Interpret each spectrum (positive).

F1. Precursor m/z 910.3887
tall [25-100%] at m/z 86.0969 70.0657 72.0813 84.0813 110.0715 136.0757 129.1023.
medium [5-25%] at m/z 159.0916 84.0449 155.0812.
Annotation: Fragments with one fitting formula: 110.0715 C5H8N3+, 86.0969 C5H12N+, 84.0813 C5H10N+, 84.0449 C4H6NO+, 72.0813 C4H10N+, 70.0657 C4H8N+. Commonly read as 110.0715 (histidine immonium), 86.0969 (leucine or isoleucine immonium), 84.0813 (lysine or pipecolate immonium), though other structures fit. No formula scored well. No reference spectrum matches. Observed at 6.5 min.

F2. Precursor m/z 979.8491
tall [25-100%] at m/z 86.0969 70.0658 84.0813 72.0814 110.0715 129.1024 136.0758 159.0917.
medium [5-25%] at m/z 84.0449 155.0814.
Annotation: Fragments with one fitting formula: 110.0715 C5H8N3+, 86.0969 C5H12N+, 84.0813 C5H10N+, 84.0449 C4H6NO+. Commonly read as 110.0715 (histidine immonium), 86.0969 (leucine or isoleucine immonium), 84.0813 (lysine or pipecolate immonium), though other structures fit. No formula scored well. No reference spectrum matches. Observed at 6.5 min.

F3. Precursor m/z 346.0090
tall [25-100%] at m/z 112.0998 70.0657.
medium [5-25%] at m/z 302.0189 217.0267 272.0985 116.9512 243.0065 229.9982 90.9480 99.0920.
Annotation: Losses from the precursor: CO2 to 302.0189. Fragments with one fitting formula: 99.0920 C5H11N2+, 70.0657 C4H8N+. Commonly read as 70.0657 (proline immonium), though other structures fit. No formula scored well. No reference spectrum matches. Observed at 6.6 min.

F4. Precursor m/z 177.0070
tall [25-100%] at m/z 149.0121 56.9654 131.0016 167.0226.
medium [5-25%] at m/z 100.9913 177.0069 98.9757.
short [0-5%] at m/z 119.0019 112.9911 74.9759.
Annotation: Probably not a sample metabolite as such: calcium adduct ion, CaC4H9O5+. (p = 0.97). Observed at 6.6 min.

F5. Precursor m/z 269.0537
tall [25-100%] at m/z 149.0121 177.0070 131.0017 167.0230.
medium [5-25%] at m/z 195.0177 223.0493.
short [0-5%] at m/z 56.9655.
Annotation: Reads as metal adduct ion. (p = 0.77). Observed at 6.6 min.

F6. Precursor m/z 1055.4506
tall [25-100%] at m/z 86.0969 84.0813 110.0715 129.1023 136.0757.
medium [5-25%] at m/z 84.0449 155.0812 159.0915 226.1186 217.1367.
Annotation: Fragments with one fitting formula: 110.0715 C5H8N3+, 86.0969 C5H12N+, 84.0813 C5H10N+, 84.0449 C4H6NO+. Commonly read as 110.0715 (histidine immonium), 86.0969 (leucine or isoleucine immonium), 84.0813 (lysine or pipecolate immonium), though other structures fit. No formula scored well. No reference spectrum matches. Observed at 6.6 min.

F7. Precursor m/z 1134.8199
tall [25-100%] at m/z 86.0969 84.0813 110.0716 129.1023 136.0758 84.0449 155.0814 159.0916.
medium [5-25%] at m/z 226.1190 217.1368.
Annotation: Fragments with one fitting formula: 110.0716 C5H8N3+, 86.0969 C5H12N+, 84.0813 C5H10N+, 84.0449 C4H6NO+. Commonly read as 110.0716 (histidine immonium), 86.0969 (leucine or isoleucine immonium), 84.0813 (lysine or pipecolate immonium), though other structures fit. No formula scored well. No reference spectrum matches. Observed at 6.6 min.

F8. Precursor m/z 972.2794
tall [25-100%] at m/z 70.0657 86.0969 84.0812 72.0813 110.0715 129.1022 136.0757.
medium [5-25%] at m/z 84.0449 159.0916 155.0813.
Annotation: Fragments with one fitting formula: 110.0715 C5H8N3+, 86.0969 C5H12N+, 84.0812 C5H10N+, 84.0449 C4H6NO+, 72.0813 C4H10N+, 70.0657 C4H8N+. Commonly read as 110.0715 (histidine immonium), 86.0969 (leucine or isoleucine immonium), 84.0812 (lysine or pipecolate immonium), though other structures fit. No formula scored well. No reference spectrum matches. Observed at 6.7 min.

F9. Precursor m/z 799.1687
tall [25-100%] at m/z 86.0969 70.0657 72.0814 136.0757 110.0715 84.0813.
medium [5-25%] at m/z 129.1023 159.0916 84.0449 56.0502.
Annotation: Fragments with one fitting formula: 110.0715 C5H8N3+, 86.0969 C5H12N+, 84.0813 C5H10N+, 84.0449 C4H6NO+, 72.0814 C4H10N+. Commonly read as 110.0715 (histidine immonium), 86.0969 (leucine or isoleucine immonium), 84.0813 (lysine or pipecolate immonium), though other structures fit. No formula scored well. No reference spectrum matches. Observed at 6.7 min.

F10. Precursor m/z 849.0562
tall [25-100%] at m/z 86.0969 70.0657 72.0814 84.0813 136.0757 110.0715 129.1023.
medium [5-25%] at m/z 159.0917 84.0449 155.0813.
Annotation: Fragments with one fitting formula: 110.0715 C5H8N3+, 86.0969 C5H12N+, 84.0813 C5H10N+, 84.0449 C4H6NO+, 72.0814 C4H10N+. Commonly read as 110.0715 (histidine immonium), 86.0969 (leucine or isoleucine immonium), 84.0813 (lysine or pipecolate immonium), though other structures fit. No formula scored well. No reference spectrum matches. Observed at 6.7 min.

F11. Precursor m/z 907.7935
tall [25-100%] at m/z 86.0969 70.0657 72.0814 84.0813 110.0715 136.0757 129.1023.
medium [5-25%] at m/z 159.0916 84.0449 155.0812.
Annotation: Fragments with one fitting formula: 110.0715 C5H8N3+, 86.0969 C5H12N+, 84.0813 C5H10N+, 84.0449 C4H6NO+, 72.0814 C4H10N+. Commonly read as 110.0715 (histidine immonium), 86.0969 (leucine or isoleucine immonium), 84.0813 (lysine or pipecolate immonium), though other structures fit. No formula scored well. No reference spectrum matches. Observed at 6.8 min.

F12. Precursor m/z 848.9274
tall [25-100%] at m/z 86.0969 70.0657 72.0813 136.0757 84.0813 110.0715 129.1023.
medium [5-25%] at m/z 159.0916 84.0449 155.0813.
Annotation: Fragments with one fitting formula: 110.0715 C5H8N3+, 86.0969 C5H12N+, 84.0813 C5H10N+, 84.0449 C4H6NO+, 72.0813 C4H10N+, 70.0657 C4H8N+. Commonly read as 110.0715 (histidine immonium), 86.0969 (leucine or isoleucine immonium), 84.0813 (lysine or pipecolate immonium), though other structures fit. No formula scored well. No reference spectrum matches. Observed at 6.8 min.

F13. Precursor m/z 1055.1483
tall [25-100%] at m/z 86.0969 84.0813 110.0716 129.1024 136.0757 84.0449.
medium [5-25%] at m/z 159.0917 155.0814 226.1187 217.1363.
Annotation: Fragments with one fitting formula: 110.0716 C5H8N3+, 86.0969 C5H12N+, 84.0813 C5H10N+, 84.0449 C4H6NO+. Commonly read as 110.0716 (histidine immonium), 86.0969 (leucine or isoleucine immonium), 84.0813 (lysine or pipecolate immonium), though other structures fit. No formula scored well. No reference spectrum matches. Observed at 6.8 min.

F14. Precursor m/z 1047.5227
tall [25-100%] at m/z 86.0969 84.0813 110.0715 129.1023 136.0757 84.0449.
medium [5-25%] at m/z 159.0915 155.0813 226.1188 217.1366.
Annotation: Fragments with one fitting formula: 110.0715 C5H8N3+, 86.0969 C5H12N+, 84.0813 C5H10N+, 84.0449 C4H6NO+. Commonly read as 110.0715 (histidine immonium), 86.0969 (leucine or isoleucine immonium), 84.0813 (lysine or pipecolate immonium), though other structures fit. No formula scored well. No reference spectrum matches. Observed at 6.9 min.

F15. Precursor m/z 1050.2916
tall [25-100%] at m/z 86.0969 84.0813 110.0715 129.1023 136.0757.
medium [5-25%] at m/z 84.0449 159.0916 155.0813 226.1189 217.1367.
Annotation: Fragments with one fitting formula: 110.0715 C5H8N3+, 86.0969 C5H12N+, 84.0813 C5H10N+, 84.0449 C4H6NO+. Commonly read as 110.0715 (histidine immonium), 86.0969 (leucine or isoleucine immonium), 84.0813 (lysine or pipecolate immonium), though other structures fit. No formula scored well. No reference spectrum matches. Observed at 6.9 min.

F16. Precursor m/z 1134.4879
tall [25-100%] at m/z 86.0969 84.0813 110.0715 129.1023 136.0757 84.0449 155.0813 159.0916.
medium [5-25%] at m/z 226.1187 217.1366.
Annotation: Fragments with one fitting formula: 110.0715 C5H8N3+, 86.0969 C5H12N+, 84.0813 C5H10N+, 84.0449 C4H6NO+. Commonly read as 110.0715 (histidine immonium), 86.0969 (leucine or isoleucine immonium), 84.0813 (lysine or pipecolate immonium), though other structures fit. No formula scored well. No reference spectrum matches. Observed at 7.0 min.

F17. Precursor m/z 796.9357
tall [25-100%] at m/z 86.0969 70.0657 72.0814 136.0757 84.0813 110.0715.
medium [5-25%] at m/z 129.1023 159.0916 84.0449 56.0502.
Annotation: Fragments with one fitting formula: 110.0715 C5H8N3+, 86.0969 C5H12N+, 84.0813 C5H10N+, 84.0449 C4H6NO+. Commonly read as 110.0715 (histidine immonium), 86.0969 (leucine or isoleucine immonium), 84.0813 (lysine or pipecolate immonium), though other structures fit. No formula scored well. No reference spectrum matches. Observed at 7.0 min.

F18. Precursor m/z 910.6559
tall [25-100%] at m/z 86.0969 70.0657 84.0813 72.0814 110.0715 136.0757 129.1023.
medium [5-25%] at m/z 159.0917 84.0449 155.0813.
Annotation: Fragments with one fitting formula: 110.0715 C5H8N3+, 86.0969 C5H12N+, 84.0813 C5H10N+, 84.0449 C4H6NO+. Commonly read as 110.0715 (histidine immonium), 86.0969 (leucine or isoleucine immonium), 84.0813 (lysine or pipecolate immonium), though other structures fit. No formula scored well. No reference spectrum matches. Observed at 7.0 min.

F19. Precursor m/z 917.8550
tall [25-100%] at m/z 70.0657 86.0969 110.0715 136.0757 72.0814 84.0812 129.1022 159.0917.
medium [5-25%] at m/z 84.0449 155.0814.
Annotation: Fragments with one fitting formula: 110.0715 C5H8N3+, 86.0969 C5H12N+, 84.0812 C5H10N+, 84.0449 C4H6NO+, 72.0814 C4H10N+, 70.0657 C4H8N+. Commonly read as 110.0715 (histidine immonium), 86.0969 (leucine or isoleucine immonium), 84.0812 (lysine or pipecolate immonium), though other structures fit. No formula scored well. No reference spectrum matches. Observed at 7.1 min.

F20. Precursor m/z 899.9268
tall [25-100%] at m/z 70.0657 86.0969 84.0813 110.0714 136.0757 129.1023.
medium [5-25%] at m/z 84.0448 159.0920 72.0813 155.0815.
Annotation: Fragments with one fitting formula: 110.0714 C5H8N3+, 86.0969 C5H12N+, 84.0813 C5H10N+, 84.0448 C4H6NO+, 72.0813 C4H10N+, 70.0657 C4H8N+. Commonly read as 110.0714 (histidine immonium), 86.0969 (leucine or isoleucine immonium), 84.0813 (lysine or pipecolate immonium), though other structures fit. No formula scored well. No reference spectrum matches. Observed at 7.1 min.

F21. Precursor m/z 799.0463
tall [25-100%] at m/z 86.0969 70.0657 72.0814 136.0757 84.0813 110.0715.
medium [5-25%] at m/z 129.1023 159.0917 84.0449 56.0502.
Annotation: Fragments with one fitting formula: 110.0715 C5H8N3+, 86.0969 C5H12N+, 84.0813 C5H10N+, 84.0449 C4H6NO+, 72.0814 C4H10N+. Commonly read as 110.0715 (histidine immonium), 86.0969 (leucine or isoleucine immonium), 84.0813 (lysine or pipecolate immonium), though other structures fit. No formula scored well. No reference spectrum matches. Observed at 7.1 min.

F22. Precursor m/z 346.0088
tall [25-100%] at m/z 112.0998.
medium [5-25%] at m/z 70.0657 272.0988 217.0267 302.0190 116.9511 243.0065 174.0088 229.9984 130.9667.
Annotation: Losses from the precursor: CO2 to 302.0190. Fragments with one fitting formula: 70.0657 C4H8N+. Commonly read as 70.0657 (proline immonium), though other structures fit. No formula scored well. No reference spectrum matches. Observed at 7.2 min.

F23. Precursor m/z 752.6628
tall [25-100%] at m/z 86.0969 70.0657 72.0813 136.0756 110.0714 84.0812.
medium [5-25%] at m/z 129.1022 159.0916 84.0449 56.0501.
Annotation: Fragments with one fitting formula: 110.0714 C5H8N3+, 86.0969 C5H12N+, 84.0812 C5H10N+, 84.0449 C4H6NO+, 72.0813 C4H10N+, 70.0657 C4H8N+. Commonly read as 110.0714 (histidine immonium), 86.0969 (leucine or isoleucine immonium), 84.0812 (lysine or pipecolate immonium), though other structures fit. No formula scored well. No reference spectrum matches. Observed at 7.3 min.

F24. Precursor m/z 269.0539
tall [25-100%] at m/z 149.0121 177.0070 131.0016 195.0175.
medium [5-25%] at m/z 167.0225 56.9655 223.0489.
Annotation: Reads as metal adduct ion. (p = 0.77). Observed at 7.3 min.

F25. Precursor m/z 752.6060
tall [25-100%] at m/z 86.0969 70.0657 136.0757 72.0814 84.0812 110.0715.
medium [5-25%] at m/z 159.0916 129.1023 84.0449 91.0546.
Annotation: Fragments with one fitting formula: 110.0715 C5H8N3+, 91.0546 C7H7+, 86.0969 C5H12N+, 84.0812 C5H10N+, 84.0449 C4H6NO+, 72.0814 C4H10N+, 70.0657 C4H8N+. Commonly read as 110.0715 (histidine immonium), 86.0969 (leucine or isoleucine immonium), 84.0812 (lysine or pipecolate immonium), though other structures fit. No formula scored well. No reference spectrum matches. Observed at 7.4 min.

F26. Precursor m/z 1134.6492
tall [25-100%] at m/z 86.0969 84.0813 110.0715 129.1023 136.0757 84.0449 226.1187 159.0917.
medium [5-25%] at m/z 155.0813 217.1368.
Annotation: Fragments with one fitting formula: 110.0715 C5H8N3+, 86.0969 C5H12N+, 84.0813 C5H10N+, 84.0449 C4H6NO+. Commonly read as 110.0715 (histidine immonium), 86.0969 (leucine or isoleucine immonium), 84.0813 (lysine or pipecolate immonium), though other structures fit. No formula scored well. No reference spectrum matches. Observed at 7.5 min.

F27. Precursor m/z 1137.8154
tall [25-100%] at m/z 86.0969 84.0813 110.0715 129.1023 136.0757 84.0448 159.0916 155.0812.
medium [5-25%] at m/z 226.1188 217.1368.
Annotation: Fragments with one fitting formula: 110.0715 C5H8N3+, 86.0969 C5H12N+, 84.0813 C5H10N+, 84.0448 C4H6NO+. Commonly read as 110.0715 (histidine immonium), 86.0969 (leucine or isoleucine immonium), 84.0813 (lysine or pipecolate immonium), though other structures fit. No formula scored well. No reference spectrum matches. Observed at 7.5 min.

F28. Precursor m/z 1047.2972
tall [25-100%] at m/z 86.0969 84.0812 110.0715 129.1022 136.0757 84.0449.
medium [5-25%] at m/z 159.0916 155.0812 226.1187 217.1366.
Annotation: Fragments with one fitting formula: 110.0715 C5H8N3+, 86.0969 C5H12N+, 84.0812 C5H10N+, 84.0449 C4H6NO+. Commonly read as 110.0715 (histidine immonium), 86.0969 (leucine or isoleucine immonium), 84.0812 (lysine or pipecolate immonium), though other structures fit. No formula scored well. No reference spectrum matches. Observed at 7.5 min.

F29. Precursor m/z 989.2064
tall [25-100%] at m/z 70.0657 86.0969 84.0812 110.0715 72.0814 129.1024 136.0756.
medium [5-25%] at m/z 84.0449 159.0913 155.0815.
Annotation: Fragments with one fitting formula: 110.0715 C5H8N3+, 86.0969 C5H12N+, 84.0812 C5H10N+, 84.0449 C4H6NO+, 70.0657 C4H8N+. Commonly read as 110.0715 (histidine immonium), 86.0969 (leucine or isoleucine immonium), 84.0812 (lysine or pipecolate immonium), though other structures fit. No formula scored well. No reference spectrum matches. Observed at 7.5 min.

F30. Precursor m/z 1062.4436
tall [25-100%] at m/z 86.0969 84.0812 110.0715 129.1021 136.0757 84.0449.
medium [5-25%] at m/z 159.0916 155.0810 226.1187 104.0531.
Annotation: Fragments with one fitting formula: 110.0715 C5H8N3+, 86.0969 C5H12N+, 84.0812 C5H10N+, 84.0449 C4H6NO+. Commonly read as 110.0715 (histidine immonium), 86.0969 (leucine or isoleucine immonium), 84.0812 (lysine or pipecolate immonium), though other structures fit. No formula scored well. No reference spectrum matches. Observed at 7.5 min.

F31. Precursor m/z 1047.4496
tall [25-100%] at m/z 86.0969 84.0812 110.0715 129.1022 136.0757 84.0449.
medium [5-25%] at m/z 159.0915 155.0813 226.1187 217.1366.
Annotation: Fragments with one fitting formula: 110.0715 C5H8N3+, 86.0969 C5H12N+, 84.0812 C5H10N+, 84.0449 C4H6NO+. Commonly read as 110.0715 (histidine immonium), 86.0969 (leucine or isoleucine immonium), 84.0812 (lysine or pipecolate immonium), though other structures fit. No formula scored well. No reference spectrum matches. Observed at 7.6 min.

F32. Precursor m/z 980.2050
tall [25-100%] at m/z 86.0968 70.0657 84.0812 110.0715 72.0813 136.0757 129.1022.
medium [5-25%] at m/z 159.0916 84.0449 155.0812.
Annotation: Fragments with one fitting formula: 110.0715 C5H8N3+, 86.0968 C5H12N+, 84.0812 C5H10N+, 84.0449 C4H6NO+, 72.0813 C4H10N+, 70.0657 C4H8N+. Commonly read as 110.0715 (histidine immonium), 86.0968 (leucine or isoleucine immonium), 84.0812 (lysine or pipecolate immonium), though other structures fit. No formula scored well. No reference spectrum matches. Observed at 7.6 min.

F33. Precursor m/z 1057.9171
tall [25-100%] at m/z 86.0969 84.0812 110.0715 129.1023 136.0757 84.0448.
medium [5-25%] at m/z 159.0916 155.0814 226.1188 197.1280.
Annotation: Fragments with one fitting formula: 110.0715 C5H8N3+, 86.0969 C5H12N+, 84.0812 C5H10N+, 84.0448 C4H6NO+. Commonly read as 110.0715 (histidine immonium), 86.0969 (leucine or isoleucine immonium), 84.0812 (lysine or pipecolate immonium), though other structures fit. No formula scored well. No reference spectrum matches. Observed at 7.6 min.

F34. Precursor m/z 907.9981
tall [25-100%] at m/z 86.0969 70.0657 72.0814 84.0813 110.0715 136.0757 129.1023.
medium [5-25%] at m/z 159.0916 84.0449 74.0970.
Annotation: Fragments with one fitting formula: 110.0715 C5H8N3+, 86.0969 C5H12N+, 84.0813 C5H10N+, 84.0449 C4H6NO+, 74.0970 C4H12N+, 72.0814 C4H10N+. Commonly read as 110.0715 (histidine immonium), 86.0969 (leucine or isoleucine immonium), 84.0813 (lysine or pipecolate immonium), though other structures fit. No formula scored well. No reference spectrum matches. Observed at 7.7 min.

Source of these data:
Instrument: Q Exactive HF
Preparation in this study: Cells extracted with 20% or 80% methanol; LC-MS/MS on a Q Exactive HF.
Run type: pooled QC
Title: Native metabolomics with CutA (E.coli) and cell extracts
